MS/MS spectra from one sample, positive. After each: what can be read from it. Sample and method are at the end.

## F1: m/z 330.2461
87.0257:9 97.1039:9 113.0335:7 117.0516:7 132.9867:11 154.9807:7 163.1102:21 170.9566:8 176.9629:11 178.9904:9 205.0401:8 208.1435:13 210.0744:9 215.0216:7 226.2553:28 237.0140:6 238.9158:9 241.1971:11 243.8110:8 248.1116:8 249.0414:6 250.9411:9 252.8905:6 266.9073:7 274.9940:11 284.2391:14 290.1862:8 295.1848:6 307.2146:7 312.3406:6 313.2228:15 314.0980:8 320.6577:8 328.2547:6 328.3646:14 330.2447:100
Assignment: Tentative composition C18H36NO2S+. This scan alone may not settle the call. tR 306 s.

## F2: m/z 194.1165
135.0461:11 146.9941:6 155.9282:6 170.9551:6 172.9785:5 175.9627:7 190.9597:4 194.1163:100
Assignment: Tentative composition C11H16NO2+. This scan alone may not settle the call. tR 307 s.

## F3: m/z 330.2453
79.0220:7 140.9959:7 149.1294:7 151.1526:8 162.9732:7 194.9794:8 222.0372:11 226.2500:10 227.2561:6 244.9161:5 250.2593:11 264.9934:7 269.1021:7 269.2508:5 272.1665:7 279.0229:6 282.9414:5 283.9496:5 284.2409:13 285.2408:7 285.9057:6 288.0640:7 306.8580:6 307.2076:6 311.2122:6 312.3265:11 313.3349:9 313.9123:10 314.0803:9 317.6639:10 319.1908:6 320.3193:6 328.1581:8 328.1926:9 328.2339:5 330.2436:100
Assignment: Tentative composition C18H36NO2S+. This scan alone may not settle the call. tR 309 s.

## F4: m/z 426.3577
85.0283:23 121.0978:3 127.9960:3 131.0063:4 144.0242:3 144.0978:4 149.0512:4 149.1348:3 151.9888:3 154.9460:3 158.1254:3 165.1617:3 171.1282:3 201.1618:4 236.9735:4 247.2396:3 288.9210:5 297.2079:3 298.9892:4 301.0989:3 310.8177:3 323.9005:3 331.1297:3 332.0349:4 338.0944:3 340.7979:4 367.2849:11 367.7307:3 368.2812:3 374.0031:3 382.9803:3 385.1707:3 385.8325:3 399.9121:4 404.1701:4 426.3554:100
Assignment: Tentative composition C25H48NO4+. tR 312 s.

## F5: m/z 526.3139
95.0842:5[C7H11+] 137.1309:4[C10H17+] 184.0718:11[C5H15NO4P+] 260.0518:5[C6H15NO8P+] 308.2944:4 341.3042:100[C21H41O3+] 342.3045:29 343.3052:5 354.2988:4 409.2766:3 462.7191:3 493.8901:3 524.3687:6 526.3083:10[C24H49NO9P+ (precursor)]
Assignment: Probably LPS 18:0, C24H48NO9P, as [M+H]+. Estimated probability 0.87. tR 314 s.

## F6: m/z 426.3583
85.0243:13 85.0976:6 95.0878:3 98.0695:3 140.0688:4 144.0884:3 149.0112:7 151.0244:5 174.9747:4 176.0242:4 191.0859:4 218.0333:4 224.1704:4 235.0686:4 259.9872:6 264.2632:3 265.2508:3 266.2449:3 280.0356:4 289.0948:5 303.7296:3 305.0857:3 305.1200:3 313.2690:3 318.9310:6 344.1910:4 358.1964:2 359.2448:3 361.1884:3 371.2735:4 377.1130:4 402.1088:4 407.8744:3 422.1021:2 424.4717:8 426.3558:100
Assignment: The ion is C25H48NO4+. This scan alone may not settle the call. tR 314 s.

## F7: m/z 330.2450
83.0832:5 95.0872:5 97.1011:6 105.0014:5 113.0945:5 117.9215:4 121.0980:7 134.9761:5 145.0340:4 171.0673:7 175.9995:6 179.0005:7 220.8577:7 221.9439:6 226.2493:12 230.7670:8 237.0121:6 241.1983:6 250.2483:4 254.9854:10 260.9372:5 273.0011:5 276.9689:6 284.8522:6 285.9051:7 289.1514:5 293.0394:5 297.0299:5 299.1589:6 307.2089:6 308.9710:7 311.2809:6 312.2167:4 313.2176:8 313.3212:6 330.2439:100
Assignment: Tentative composition C18H36NO2S+. This scan alone may not settle the call. tR 314 s.

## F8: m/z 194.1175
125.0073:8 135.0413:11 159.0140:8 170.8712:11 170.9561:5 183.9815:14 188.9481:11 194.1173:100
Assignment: Tentative composition C11H16NO2+. tR 315 s.

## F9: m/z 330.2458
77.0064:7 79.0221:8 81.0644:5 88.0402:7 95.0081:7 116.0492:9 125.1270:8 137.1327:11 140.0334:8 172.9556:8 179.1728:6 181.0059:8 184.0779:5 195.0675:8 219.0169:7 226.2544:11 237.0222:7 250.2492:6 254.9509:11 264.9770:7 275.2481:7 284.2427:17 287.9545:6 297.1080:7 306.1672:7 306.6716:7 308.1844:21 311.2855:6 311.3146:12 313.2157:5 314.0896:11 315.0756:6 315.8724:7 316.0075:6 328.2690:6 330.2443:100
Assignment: Tentative composition C18H36NO2S+. This scan alone may not settle the call. tR 316 s.

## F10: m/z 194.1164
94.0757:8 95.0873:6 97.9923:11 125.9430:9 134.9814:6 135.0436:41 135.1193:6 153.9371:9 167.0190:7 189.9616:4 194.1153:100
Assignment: Tentative composition C11H16NO2+. This scan alone may not settle the call. tR 318 s.

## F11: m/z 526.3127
88.0392:7[C3H6NO2+] 104.1067:11[C5H14NO+] 106.0487:18[C3H8NO3+] 155.0094:4[C3H8O5P+] 184.0728:61[C5H15NO4P+] 185.0760:4 260.0545:3 341.3050:62[C21H41O3+] 342.3084:13 354.2961:8 421.2723:12[C21H42O6P+] 508.3036:11[C24H47NO8P+] 509.3010:3 524.3709:100 526.3113:30[C24H49NO9P+ (precursor)]
Assignment: The ion is C24H49NO9P+. Likely class: Glycerophospholipids. Estimated probability 1.00. tR 326 s.

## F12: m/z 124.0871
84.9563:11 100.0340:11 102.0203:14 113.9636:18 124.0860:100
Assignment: Tentative composition C6H10N3+. tR 327 s.

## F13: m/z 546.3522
86.0962:8[C5H12N+] 104.1060:30[C5H14NO+] 117.1016:2 136.9283:2 146.9828:6[C4H4O4P+] 176.9901:3 184.0721:9 207.9923:3 210.9669:3 228.9751:2 258.1102:3 341.3012:16 342.3047:5 443.2572:3 461.2611:9[C21H43NaO7P+] 477.2323:4 478.2297:5 487.2782:59[C23H45NaO7P+] 488.2794:11 489.2820:2 491.7917:3 495.2418:2 496.2507:3 500.7968:2 506.3633:2 513.8169:2 524.3696:13 525.3668:3 534.2465:2 543.3472:25 543.8453:10 544.0878:2 544.3147:6 544.3416:6 544.8159:4 546.3505:100[C26H54NNaO7P+ (precursor)]
Assignment: Probably LPC 18:0, C26H54NO7P, as [M+Na]+. Estimated probability 0.83. tR 328 s.

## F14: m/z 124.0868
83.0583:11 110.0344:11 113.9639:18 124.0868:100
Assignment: Tentative composition C6H10N3+. tR 329 s.

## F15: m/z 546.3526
86.0955:6[C5H12N+] 104.1064:22[C5H14NO+] 124.9980:2 146.9829:5[C4H4O4P+] 162.9449:1 172.9517:2 184.0725:8 185.0684:1 192.9630:3 195.0008:1 207.9973:3[C3H8NNaO6P+] 341.3076:13 342.3098:3 343.6612:1 443.2614:4 461.2614:7[C21H43NaO7P+] 477.2264:5 478.2303:3 487.2793:37[C23H45NaO7P+] 488.2801:13 489.2876:3 491.2507:1 493.8015:1 496.2483:2 500.8020:3 506.3599:4 513.8146:1 524.3705:8 529.3857:2 530.2845:2 534.2505:2 543.3463:29 543.8458:12 544.3179:6 544.8356:3 546.3516:100[C26H54NNaO7P+ (precursor)]
Assignment: Probably LPC 18:0, C26H54NO7P, as [M+Na]+. Estimated probability 0.82. tR 329 s.

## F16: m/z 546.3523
86.0951:4[C5H12N+] 104.1063:21[C5H14NO+] 120.9649:2 124.9974:2 146.9807:7[C2H5NaO4P+] 176.9921:2[C3H7NaO5P+] 184.0712:7 189.9818:2 210.9712:2 341.3036:17[C21H41O3+] 342.3113:4 370.1376:2 443.2538:4[C21H41NaO6P+] 444.2576:2 461.2625:8[C21H43NaO7P+] 463.2684:2 477.2256:7 487.2126:5 487.2774:34[C23H45NaO7P+] 488.2820:13 489.2832:3 491.8078:2 492.2916:2 495.2419:6 497.2343:2 500.8026:5 501.6775:2 506.3521:3 524.3700:9 525.3762:4 534.2615:2 543.3391:15 543.8436:12 544.3168:8 544.8207:4 546.3529:100[C26H54NNaO7P+ (precursor)]
Assignment: Probably LPC 18:0, C26H54NO7P, as [M+Na]+. Estimated probability 0.80. tR 330 s.

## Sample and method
Instrument: maXis
Preparation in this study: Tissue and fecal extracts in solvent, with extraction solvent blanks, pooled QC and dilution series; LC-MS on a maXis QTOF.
Sample metadata: run type: pooled QC
Dataset: CalTech murine model autism study
Keywords: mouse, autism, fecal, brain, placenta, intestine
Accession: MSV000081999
